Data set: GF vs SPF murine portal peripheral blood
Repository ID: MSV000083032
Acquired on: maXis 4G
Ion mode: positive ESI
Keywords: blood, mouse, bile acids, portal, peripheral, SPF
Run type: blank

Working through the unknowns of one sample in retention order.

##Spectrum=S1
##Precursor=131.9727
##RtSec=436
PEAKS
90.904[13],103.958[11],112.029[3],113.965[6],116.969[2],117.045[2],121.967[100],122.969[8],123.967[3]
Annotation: Likely inorganic or metal-containing ion. Confidence 0.80.

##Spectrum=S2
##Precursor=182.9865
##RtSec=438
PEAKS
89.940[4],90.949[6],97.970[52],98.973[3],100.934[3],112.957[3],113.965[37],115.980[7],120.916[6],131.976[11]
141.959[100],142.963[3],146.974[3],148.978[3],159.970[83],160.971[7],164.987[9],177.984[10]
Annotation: Likely inorganic or metal-containing ion. Confidence 0.80.

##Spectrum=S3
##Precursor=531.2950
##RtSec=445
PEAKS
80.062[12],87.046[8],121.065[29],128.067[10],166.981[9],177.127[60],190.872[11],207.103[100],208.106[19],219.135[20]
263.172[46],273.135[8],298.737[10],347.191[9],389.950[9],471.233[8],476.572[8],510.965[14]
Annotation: Composition C30H43O8+; not identified further.

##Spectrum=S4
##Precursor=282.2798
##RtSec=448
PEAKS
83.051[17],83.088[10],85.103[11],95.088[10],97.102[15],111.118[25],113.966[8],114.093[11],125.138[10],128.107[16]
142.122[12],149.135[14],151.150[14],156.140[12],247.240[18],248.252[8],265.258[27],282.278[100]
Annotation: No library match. No formula scored well.

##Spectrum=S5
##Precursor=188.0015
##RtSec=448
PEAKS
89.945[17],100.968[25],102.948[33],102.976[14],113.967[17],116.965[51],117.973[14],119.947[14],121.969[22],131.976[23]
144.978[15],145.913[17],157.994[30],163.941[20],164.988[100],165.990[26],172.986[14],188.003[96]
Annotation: Likely inorganic or metal-containing ion. Confidence 0.65.

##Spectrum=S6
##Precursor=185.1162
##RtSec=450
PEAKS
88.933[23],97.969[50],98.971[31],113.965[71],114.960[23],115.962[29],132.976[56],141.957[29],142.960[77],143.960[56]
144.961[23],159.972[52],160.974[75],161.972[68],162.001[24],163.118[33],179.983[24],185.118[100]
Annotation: Tentative composition C10H17O3+. This spectrum alone may not be enough to confirm it. Some main peaks are unassigned, so the spectrum may be mixed.

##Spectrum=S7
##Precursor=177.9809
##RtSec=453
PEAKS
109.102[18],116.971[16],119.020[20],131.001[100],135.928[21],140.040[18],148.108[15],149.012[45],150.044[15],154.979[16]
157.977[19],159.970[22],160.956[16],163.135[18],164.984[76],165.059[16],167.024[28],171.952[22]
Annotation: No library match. No formula scored well. Mass differences fit NH3 to 160.956, HF to 157.977.

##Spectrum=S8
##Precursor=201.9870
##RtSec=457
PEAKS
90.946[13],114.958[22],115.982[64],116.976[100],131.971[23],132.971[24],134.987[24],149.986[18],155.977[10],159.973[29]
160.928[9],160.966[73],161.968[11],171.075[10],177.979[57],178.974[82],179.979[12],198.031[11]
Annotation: Likely inorganic or metal-containing ion. Confidence 0.65.
